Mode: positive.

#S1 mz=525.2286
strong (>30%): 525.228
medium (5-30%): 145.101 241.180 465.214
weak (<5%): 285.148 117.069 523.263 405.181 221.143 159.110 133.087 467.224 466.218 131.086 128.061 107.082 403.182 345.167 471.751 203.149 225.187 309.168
Best ion formula, uncertain: C24H38NaO11+. A better scan would help confirm this. Observed at 3.1 min.

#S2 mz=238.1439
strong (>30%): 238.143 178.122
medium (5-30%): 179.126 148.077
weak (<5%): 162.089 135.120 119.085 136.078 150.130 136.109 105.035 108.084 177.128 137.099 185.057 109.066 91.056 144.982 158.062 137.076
Ion C13H20NO3+, likely [M+H]+ of C13H19NO3; structure open. A better scan would help confirm this. Observed at 3.1 min.
Assigned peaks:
238.143: precursor
178.122: C11H16NO+ (loss of C2H4O2)
119.085: C9H11+

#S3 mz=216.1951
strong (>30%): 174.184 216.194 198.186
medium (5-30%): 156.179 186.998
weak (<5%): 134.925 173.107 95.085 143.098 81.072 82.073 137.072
Ion C12H26NO2+, likely [M+H]+ of C12H25NO2; structure open. A better scan would help confirm this. Observed at 3.1 min.
Ranked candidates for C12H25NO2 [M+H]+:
CC(=O)NCCCCCCCCCCO (in silico), p=13%
CCCCCCCCN(CCO)C(C)=O (in silico), p=4%
other, p=83%
Assigned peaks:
216.194: precursor
174.184: C10H24NO+ (loss of C2H2O)
95.085: C7H11+

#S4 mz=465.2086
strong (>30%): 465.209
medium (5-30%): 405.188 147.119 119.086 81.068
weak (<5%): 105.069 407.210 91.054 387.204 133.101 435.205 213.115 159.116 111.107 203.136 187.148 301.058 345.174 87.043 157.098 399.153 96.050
Best ion formula, uncertain: C22H34NaO9+. Observed at 3.1 min.

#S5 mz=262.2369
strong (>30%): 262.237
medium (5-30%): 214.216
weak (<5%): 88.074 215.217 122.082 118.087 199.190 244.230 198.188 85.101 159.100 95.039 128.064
Ion C14H32NO3+, likely [M+H]+ of C14H31NO3; structure open. A better scan would help confirm this. Observed at 3.1 min.
Assigned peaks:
262.237: precursor
214.216: C13H28NO+ (loss of CH4O2)
122.082: C4H12NO3+
88.074: C4H10NO+
85.101: C6H13+

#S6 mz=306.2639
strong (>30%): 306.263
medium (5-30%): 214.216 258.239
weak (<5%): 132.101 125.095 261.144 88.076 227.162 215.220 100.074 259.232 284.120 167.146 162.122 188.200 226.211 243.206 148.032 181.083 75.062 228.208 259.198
Best ion formula, uncertain: C16H36NO4+. Observed at 3.1 min.

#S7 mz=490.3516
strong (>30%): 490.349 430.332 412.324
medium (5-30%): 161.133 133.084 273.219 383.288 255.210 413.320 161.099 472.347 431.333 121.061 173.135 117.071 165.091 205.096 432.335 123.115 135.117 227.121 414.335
Best ion formula, uncertain: C29H48NO5+. Observed at 3.1 min.

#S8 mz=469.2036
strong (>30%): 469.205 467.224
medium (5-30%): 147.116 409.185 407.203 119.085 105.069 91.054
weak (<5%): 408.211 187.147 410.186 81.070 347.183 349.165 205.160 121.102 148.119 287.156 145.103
Best ion formula, uncertain: C21H34NaO10+. Another ion of the same compound would help confirm this. Observed at 3.1 min.

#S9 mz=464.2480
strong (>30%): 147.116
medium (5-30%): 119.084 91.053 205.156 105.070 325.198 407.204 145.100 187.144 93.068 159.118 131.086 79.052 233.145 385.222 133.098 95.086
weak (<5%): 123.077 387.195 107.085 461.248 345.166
Best ion formula, uncertain: C21H38NO10+. This spectrum alone may not be enough to confirm it. Observed at 3.1 min.
Assigned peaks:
385.222: C20H33O7+ (loss of CH5NO3)
147.116: C11H15+
119.084: C9H11+
107.085: C8H11+
105.070: C8H9+
91.053: C7H7+

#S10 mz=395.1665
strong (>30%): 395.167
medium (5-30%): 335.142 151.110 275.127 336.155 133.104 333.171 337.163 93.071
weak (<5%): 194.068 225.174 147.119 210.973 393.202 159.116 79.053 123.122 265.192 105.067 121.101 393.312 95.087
Best ion formula, uncertain: C18H28NaO8+. Observed at 3.1 min.

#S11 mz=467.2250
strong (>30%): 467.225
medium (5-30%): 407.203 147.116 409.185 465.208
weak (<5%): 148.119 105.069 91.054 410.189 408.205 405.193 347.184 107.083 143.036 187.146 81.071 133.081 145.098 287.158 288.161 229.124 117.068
Best ion formula, uncertain: C22H36NaO9+. Observed at 3.2 min.
Assigned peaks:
467.225: precursor
407.203: C20H32NaO7+ (loss of C2H4O2)
347.184: C20H27O5+
147.116: C11H15+
105.069: C8H9+
91.054: C7H7+

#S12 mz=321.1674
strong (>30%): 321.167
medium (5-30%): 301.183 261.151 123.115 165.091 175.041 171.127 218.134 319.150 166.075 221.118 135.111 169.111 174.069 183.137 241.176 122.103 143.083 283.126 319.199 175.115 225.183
Best ion formula, uncertain: C16H26NaO5+. A better scan would help confirm this. Observed at 3.2 min.

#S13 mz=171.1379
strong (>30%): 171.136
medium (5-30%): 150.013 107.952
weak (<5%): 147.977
Best ion formula, uncertain: C10H19O2+. Observed at 3.3 min.

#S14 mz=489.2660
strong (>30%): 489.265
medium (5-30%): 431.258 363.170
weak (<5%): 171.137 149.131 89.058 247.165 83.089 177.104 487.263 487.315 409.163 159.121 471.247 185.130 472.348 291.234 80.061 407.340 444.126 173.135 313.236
Best ion formula, uncertain: C22H42NaO10+. A better scan would help confirm this. Observed at 3.3 min.

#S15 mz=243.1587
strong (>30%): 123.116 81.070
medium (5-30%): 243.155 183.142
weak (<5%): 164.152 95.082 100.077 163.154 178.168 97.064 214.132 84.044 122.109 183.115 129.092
Ion C13H23O4+, likely [M+H]+ of C13H22O4; structure open. A better scan would help confirm this. Observed at 3.3 min.
Assigned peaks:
123.116: C9H15+
81.070: C6H9+

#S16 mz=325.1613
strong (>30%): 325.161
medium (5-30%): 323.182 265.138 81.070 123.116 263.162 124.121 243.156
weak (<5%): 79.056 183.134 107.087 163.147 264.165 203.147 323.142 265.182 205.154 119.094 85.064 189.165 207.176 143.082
Best ion formula, uncertain: C15H26NaO6+. A better scan would help confirm this. Observed at 3.3 min.

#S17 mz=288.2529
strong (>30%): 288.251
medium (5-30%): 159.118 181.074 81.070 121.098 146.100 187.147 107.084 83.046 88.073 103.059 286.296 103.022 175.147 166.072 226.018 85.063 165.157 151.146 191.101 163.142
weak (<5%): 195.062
Best ion formula, uncertain: C16H34NO3+. Observed at 3.3 min.

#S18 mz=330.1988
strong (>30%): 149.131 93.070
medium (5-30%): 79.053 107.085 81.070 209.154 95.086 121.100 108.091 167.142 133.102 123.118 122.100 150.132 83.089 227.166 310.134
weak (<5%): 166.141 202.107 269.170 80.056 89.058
Ion C17H29O6+, likely [M+H]+ of C17H28O6; structure open. Likely class: Carboxylic acids and derivatives. What was isolated is the M+1 isotope of that ion. Observed at 3.3 min.

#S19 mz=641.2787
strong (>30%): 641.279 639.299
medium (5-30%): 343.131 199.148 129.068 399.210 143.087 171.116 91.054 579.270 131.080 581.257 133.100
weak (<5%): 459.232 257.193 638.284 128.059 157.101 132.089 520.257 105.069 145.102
Low-mass fragments fit 171.116 C13H15+, 157.101 C12H13+, 133.100 C10H13+, 105.069 C8H9+, 91.054 C7H7+. Observed at 3.3 min.

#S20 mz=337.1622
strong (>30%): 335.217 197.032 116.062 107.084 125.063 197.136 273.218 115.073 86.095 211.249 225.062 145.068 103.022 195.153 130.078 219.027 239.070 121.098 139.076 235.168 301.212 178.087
No confident match or formula. Observed at 3.4 min.

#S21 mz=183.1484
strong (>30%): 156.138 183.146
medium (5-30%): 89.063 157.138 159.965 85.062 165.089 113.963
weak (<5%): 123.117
Best ion formula, uncertain: C10H19N2O+. A better scan would help confirm this. Observed at 3.4 min.
Assigned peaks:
156.138: C9H18NO+ (loss of HCN)

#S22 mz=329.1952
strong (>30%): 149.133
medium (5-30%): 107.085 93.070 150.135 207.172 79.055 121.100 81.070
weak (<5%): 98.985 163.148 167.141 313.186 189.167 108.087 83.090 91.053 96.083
Ion C17H29O6+, likely [M+H]+ of C17H28O6; structure open. A better scan would help confirm this. Observed at 3.4 min.
Assigned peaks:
163.148: C12H19+
149.133: C11H17+
121.100: C9H13+
107.085: C8H11+
93.070: C7H9+
81.070: C6H9+
79.055: C6H7+

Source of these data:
Organism or sample type: Homo sapiens
MS platform: maXis
Sample metadata: material: feces (swab extract); extract: 90% ethanol-water
Dataset: AMG Veg 500 09222016
